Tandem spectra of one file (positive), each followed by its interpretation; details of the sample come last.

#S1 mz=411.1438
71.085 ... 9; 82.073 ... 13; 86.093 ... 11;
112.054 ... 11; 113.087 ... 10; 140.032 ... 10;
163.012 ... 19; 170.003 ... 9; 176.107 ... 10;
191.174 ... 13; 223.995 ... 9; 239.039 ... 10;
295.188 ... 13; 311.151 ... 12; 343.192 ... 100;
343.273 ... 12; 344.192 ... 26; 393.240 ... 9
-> Small ions: 71.085 C5H11+. It comes off at 9.7 min.

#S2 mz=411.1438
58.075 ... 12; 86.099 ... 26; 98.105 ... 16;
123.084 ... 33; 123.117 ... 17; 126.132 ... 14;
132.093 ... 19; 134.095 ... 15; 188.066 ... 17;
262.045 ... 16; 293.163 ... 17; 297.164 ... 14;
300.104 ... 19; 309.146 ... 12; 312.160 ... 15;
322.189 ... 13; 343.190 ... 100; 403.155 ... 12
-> Small ions: 123.117 C9H15+. It comes off at 9.5 min.

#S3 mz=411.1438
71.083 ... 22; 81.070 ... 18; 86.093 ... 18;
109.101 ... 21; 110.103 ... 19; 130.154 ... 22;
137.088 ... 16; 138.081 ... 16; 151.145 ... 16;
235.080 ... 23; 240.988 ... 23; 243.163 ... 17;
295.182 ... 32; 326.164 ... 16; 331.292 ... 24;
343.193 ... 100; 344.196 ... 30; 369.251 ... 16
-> Small ions: 109.101 C8H13+, 81.070 C6H9+. It comes off at 9.3 min.

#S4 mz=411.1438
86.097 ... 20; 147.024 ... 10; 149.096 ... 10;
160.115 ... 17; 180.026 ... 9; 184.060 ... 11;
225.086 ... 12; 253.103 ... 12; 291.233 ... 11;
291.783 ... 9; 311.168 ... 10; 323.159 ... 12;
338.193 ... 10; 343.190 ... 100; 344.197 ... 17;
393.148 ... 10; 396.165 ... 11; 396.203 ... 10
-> Small ions: 149.096 C10H13O+, 86.097 C5H12N+. It comes off at 9.8 min.

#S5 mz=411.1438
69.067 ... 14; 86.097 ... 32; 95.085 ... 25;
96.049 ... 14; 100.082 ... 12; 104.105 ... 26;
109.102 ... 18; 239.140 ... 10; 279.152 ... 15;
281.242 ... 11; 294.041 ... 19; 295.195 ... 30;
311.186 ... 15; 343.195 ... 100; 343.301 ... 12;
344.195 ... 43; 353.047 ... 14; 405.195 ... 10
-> Small ions: 109.102 C8H13+, 95.085 C7H11+. It comes off at 9.0 min.

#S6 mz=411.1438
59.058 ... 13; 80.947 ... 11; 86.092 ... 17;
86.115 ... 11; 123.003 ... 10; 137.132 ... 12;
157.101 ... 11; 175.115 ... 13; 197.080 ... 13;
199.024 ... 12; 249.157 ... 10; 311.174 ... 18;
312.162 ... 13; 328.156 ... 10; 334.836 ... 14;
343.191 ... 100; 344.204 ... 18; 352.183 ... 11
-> Small ions: 157.101 C12H13+, 137.132 C10H17+. It comes off at 10.0 min.

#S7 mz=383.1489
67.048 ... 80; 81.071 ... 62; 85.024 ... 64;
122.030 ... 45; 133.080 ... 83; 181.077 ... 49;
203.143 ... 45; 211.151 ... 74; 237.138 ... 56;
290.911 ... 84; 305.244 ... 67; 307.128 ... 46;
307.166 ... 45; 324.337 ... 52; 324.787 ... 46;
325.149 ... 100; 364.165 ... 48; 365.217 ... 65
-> Ion formula probably C22H23O6+. Some main peaks are unassigned, so the spectrum may be mixed. It comes off at 10.2 min.

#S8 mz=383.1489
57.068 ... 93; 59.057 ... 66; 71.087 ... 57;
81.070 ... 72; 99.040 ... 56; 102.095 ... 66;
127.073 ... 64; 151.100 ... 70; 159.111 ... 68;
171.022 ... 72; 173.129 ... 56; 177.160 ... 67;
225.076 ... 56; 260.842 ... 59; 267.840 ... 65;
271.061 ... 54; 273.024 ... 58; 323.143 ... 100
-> Ion formula probably C22H23O6+. Some main peaks are unassigned, so the spectrum may be mixed. It comes off at 9.7 min.

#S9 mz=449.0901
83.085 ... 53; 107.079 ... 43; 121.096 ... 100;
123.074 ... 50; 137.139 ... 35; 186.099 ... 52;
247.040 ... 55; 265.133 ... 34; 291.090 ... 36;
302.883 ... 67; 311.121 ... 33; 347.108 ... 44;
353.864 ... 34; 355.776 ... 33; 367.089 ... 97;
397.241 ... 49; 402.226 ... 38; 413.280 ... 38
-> Small ions: 121.096 C4H13N2O2+, 83.085 C6H11+. It comes off at 9.5 min.

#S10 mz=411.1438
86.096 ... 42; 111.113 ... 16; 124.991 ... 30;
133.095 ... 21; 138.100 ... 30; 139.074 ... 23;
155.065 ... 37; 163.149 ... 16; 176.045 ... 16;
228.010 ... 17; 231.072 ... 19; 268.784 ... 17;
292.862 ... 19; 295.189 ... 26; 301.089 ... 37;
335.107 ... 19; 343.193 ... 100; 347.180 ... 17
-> Small ions: 86.096 C5H12N+. It comes off at 9.4 min.

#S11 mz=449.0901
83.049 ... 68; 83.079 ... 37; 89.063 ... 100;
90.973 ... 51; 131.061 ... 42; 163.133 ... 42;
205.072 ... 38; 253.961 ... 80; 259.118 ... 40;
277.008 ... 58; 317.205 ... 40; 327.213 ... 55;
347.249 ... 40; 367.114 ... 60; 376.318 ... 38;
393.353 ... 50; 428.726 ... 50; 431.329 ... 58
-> Small ions: 163.133 C8H19O3+, 83.049 C5H7O+. It comes off at 9.3 min.

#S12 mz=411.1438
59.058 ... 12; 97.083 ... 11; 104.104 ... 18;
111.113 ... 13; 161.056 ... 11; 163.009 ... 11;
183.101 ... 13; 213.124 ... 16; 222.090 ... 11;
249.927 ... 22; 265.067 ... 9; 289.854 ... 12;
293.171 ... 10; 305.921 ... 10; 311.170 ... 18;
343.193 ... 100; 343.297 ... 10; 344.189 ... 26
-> Unassigned. It comes off at 9.2 min.

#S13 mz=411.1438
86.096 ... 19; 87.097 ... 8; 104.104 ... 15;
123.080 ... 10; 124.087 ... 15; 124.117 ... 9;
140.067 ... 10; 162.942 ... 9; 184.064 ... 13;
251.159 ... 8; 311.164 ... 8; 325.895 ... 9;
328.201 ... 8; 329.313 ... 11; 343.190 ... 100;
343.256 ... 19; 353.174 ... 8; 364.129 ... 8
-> Small ions: 86.096 C5H12N+. It comes off at 8.9 min.

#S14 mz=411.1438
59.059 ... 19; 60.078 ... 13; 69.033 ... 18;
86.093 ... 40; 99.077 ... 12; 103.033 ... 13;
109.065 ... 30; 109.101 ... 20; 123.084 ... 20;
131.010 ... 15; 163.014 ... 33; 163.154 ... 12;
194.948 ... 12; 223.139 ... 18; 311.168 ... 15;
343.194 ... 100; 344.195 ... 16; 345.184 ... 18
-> Small ions: 163.154 C6H19N4O+, 109.101 C8H13+, 109.065 C7H9O+. It comes off at 9.7 min.

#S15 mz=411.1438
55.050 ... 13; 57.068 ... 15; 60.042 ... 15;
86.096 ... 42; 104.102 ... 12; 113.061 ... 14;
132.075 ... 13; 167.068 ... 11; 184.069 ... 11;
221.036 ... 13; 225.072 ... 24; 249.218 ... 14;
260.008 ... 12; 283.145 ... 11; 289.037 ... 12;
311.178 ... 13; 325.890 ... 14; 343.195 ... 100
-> Small ions: 86.096 C5H12N+. It comes off at 9.8 min.

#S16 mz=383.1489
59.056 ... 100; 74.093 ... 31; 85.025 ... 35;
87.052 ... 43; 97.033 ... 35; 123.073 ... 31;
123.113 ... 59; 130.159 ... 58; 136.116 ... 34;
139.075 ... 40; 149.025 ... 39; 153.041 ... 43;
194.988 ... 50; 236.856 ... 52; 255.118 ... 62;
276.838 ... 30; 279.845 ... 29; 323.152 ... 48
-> Small ions: 130.159 C8H20N+. It comes off at 9.6 min.

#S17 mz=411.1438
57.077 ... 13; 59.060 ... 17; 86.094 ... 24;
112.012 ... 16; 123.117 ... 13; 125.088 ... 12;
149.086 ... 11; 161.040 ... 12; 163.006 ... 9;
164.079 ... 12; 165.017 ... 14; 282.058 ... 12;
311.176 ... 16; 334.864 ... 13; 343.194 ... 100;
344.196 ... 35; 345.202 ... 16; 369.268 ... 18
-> Small ions: 123.117 C9H15+, 59.060 C2H7N2+. It comes off at 9.9 min.

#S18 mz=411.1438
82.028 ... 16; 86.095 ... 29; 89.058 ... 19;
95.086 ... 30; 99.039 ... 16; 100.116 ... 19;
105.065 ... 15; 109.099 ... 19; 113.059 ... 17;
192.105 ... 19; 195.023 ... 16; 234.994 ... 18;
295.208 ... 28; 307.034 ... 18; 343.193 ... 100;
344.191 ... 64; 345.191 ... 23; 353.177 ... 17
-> Small ions: 105.065 C3H9N2O2+, 95.086 C7H11+, 82.028 C4H4NO+. It comes off at 9.4 min.

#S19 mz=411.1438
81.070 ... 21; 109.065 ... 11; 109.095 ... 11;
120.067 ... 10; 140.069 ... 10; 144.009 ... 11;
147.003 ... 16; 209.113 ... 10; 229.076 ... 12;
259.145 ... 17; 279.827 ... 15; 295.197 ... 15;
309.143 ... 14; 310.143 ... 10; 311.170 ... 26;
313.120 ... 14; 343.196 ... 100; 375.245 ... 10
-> Small ions: 81.070 C6H9+. It comes off at 9.9 min.

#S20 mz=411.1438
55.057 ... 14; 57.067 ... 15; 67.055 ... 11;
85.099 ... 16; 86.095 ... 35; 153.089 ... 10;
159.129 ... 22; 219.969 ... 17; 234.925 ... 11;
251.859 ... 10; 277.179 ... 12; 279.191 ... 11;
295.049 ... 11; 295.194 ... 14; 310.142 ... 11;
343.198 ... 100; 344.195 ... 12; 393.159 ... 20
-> No confident match or formula. It comes off at 9.5 min.

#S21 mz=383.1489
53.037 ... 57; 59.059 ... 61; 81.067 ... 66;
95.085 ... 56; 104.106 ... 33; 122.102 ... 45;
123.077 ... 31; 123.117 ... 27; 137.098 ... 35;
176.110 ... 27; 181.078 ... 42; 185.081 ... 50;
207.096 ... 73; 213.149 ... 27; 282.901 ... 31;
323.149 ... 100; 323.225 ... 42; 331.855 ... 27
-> Ion formula probably C22H23O6+. It comes off at 9.7 min.

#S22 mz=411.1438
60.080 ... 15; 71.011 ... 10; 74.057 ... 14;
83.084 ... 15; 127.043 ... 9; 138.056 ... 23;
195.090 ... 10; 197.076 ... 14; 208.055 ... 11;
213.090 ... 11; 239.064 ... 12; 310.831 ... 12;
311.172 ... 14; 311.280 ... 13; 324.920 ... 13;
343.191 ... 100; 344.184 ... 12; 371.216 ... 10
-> Small ions: 83.084 C6H11+, 60.080 C3H10N+. It comes off at 10.1 min.

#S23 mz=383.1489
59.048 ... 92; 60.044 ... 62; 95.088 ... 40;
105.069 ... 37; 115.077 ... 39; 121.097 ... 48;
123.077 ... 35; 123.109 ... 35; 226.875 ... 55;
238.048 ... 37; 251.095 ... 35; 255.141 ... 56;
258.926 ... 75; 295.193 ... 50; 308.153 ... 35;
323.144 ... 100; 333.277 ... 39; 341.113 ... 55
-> Small ions: 121.097 C4H13N2O2+, 105.069 C8H9+, 60.044 C2H6NO+, 59.048 C3H7O+. It comes off at 9.9 min.

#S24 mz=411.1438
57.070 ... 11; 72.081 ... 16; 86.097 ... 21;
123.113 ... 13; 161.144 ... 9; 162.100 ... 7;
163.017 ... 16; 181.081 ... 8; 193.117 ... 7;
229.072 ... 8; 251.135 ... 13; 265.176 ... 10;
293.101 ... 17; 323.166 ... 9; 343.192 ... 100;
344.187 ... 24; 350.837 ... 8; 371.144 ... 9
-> Small ions: 86.097 C5H12N+, 72.081 C4H10N+, 57.070 C4H9+. It comes off at 9.1 min.

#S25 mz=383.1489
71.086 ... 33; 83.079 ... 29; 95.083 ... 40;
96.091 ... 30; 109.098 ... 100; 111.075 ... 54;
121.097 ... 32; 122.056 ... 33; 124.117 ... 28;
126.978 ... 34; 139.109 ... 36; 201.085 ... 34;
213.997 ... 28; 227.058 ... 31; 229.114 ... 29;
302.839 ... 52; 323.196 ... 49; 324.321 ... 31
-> Small ions: 71.086 C5H11+. It comes off at 10.1 min.

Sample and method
Organism or sample type: Homo sapiens
Mass spectrometer: 6520 Quadrupole Time-of-Flight LC/MS
Preparation in this study: Curcumin incubated with human liver microsomes in vitro; analysed by LC-QTOF MS on an Agilent 6520.
Study design: In vitro metabolism of curcumin by human liver microsomes, analysed by LC-MS to detect curcumin metabolites.
Sample: treatment: curcumin; setting: in vitro incubation; material: human liver microsomes
Data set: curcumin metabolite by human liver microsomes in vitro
